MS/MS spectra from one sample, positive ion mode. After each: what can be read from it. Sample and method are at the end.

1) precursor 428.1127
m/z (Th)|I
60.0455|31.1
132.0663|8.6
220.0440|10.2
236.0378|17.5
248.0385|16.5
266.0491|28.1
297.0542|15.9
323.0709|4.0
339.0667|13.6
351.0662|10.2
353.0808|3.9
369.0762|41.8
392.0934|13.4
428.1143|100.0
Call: Fragments with one fitting formula: 132.0663 C5H10NO3+. No formula scored well. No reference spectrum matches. tR 10.5 min.

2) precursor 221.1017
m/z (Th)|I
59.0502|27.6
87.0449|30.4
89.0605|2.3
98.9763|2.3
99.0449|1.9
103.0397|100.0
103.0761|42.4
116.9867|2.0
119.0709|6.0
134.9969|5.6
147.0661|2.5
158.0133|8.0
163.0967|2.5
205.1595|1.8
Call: Fragments with one fitting formula: 119.0709 C5H11O3+, 103.0761 C5H11O2+, 103.0397 C4H7O3+, 87.0449 C4H7O2+. No formula scored well. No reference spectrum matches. tR 10.6 min.

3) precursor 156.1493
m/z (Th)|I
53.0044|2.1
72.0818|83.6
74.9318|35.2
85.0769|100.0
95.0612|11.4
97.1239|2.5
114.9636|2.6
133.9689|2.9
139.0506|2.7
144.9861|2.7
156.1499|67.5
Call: Fragments with one fitting formula: 85.0769 C4H9N2+, 72.0818 C4H10N+. No formula scored well. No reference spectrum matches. tR 10.6 min.

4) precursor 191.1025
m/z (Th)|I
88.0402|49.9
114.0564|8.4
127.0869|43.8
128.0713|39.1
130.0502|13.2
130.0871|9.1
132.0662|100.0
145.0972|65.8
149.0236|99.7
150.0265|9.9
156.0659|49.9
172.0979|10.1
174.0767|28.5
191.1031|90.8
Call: Fragments with one fitting formula: 145.0972 C6H13N2O2+, 132.0662 C5H10NO3+, 130.0871 C6H12NO2+, 130.0502 C5H8NO3+, 128.0713 C6H10NO2+, 88.0402 C3H6NO2+. No formula scored well. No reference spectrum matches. tR 10.8 min.

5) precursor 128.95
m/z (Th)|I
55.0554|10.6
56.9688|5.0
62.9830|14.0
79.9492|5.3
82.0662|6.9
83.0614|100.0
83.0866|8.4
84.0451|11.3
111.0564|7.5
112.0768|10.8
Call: No formula scored well. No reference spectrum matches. tR 11.2 min.

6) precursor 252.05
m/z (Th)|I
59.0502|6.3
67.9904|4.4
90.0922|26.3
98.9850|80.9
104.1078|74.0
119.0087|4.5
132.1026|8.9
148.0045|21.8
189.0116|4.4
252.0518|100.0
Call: No formula scored well. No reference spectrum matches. tR 11.6 min.

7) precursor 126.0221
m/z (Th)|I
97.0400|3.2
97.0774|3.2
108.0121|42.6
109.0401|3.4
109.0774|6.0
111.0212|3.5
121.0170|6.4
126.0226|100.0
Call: No formula scored well. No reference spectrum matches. tR 11.6 min.

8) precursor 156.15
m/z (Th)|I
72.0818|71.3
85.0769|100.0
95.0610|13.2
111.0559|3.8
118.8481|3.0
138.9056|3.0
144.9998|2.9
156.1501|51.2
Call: Fragments with one fitting formula: 85.0769 C4H9N2+, 72.0818 C4H10N+. No formula scored well. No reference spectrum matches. tR 11.8 min.

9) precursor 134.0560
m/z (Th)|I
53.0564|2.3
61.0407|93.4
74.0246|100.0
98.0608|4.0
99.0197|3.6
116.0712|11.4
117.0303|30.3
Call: Fragments with one fitting formula: 74.0246 C2H4NO2+. No formula scored well. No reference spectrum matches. tR 13.3 min.

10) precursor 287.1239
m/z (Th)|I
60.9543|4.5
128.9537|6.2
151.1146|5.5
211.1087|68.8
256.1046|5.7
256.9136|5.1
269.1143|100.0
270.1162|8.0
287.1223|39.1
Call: No formula scored well. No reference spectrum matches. tR 13.8 min.

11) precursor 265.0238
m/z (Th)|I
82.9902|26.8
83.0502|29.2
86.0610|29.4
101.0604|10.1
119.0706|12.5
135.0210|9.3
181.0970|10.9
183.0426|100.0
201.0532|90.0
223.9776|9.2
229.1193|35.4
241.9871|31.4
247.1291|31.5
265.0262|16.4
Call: Fragments with one fitting formula: 101.0604 C5H9O2+, 86.0610 C4H8NO+, 83.0502 C5H7O+. No formula scored well. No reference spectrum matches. tR 14.3 min.

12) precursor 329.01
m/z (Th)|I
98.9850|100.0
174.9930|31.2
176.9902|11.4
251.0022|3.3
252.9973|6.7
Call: No formula scored well. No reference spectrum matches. tR 14.5 min.

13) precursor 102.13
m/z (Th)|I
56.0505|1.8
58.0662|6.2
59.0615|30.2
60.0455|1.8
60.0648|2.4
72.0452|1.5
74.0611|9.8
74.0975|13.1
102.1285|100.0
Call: Fragments with one fitting formula: 74.0975 C4H12N+. No formula scored well. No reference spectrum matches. tR 14.8 min.

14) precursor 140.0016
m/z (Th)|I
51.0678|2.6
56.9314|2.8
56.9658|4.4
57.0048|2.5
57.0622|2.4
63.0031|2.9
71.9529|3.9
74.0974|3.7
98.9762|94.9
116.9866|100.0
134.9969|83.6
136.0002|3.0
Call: Reads as inorganic or metal-containing ion. Confidence 0.80. tR 15.1 min.

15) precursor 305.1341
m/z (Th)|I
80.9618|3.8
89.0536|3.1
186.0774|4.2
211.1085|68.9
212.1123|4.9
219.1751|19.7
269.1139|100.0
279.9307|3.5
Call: No formula scored well. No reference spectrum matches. tR 15.1 min.

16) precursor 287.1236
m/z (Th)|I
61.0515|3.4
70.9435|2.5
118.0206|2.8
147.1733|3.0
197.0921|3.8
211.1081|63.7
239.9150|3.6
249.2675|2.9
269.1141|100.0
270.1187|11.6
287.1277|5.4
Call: No formula scored well. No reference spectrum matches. tR 15.1 min.

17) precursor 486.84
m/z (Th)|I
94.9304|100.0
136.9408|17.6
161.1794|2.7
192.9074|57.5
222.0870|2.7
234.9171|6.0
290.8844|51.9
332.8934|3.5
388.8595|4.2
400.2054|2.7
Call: Reads as inorganic or metal-containing ion. Confidence 0.80. tR 16.0 min.

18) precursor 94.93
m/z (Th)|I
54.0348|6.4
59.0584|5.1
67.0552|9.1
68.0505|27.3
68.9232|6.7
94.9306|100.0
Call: No formula scored well. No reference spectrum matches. tR 16.4 min.

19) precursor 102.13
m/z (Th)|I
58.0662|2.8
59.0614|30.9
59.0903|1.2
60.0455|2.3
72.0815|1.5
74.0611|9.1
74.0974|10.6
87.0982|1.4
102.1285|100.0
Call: Fragments with one fitting formula: 74.0974 C4H12N+. No formula scored well. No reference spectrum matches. tR 16.5 min.

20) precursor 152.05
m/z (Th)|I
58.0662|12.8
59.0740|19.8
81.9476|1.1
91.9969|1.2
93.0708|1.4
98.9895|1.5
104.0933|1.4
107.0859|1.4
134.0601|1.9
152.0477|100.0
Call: No formula scored well. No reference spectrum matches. tR 16.8 min.

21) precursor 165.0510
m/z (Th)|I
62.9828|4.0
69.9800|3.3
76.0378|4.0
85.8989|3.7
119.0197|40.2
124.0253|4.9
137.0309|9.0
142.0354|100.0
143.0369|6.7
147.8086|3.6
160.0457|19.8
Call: Reads as magnesium adduct ion (MgC6H9N2O2+). Confidence 0.94. tR 18.0 min.

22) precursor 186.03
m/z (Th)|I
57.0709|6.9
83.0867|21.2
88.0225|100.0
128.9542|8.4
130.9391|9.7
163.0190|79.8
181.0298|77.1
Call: No formula scored well. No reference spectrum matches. tR 20.2 min.

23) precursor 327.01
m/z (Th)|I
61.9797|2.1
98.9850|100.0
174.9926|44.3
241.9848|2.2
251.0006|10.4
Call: No formula scored well. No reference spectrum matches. tR 26.0 min.

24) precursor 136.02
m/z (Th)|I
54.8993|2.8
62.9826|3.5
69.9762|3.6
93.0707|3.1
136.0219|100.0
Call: Reads as inorganic or metal-containing ion. Confidence 0.65. tR 27.4 min.

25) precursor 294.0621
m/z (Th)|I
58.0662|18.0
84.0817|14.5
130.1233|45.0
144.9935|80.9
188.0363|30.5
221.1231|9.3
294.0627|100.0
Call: Fragments with one fitting formula: 84.0817 C5H10N+. Commonly read as 84.0817 (lysine or pipecolate immonium), though other structures fit. No formula scored well. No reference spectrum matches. tR 33.1 min.

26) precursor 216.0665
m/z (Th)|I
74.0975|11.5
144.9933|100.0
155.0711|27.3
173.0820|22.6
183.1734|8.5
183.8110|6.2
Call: No formula scored well. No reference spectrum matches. tR 33.9 min.

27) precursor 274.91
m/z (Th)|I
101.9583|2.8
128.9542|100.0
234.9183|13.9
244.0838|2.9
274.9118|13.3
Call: Reads as inorganic or metal-containing ion. Confidence 0.65. tR 41.1 min.

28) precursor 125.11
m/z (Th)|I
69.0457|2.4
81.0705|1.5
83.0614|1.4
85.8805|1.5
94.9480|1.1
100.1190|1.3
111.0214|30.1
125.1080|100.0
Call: Fragments with one fitting formula: 69.0457 C3H5N2+. No formula scored well. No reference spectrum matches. tR 42.2 min.

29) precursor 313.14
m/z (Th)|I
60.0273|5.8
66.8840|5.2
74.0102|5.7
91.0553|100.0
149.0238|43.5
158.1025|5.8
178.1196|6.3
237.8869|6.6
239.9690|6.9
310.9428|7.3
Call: Fragments with one fitting formula: 91.0553 C7H7+. Commonly read as 91.0553 (benzyl or tropylium), though other structures fit. No formula scored well. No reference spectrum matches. tR 42.2 min.

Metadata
Sample origin: Sphingomonas_sp
Instrument: Q Exactive
Study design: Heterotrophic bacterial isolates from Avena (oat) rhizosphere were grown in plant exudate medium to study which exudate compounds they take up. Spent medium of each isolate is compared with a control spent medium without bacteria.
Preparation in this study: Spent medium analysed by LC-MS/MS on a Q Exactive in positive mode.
Sample metadata: material: spent medium; strain: URHD0057; method: Q Exactive, positive mode, LC-MS/MS; treatment: bacterial isolate incubation in plant exudates
Title: Avena isolates exudates uptake
Repository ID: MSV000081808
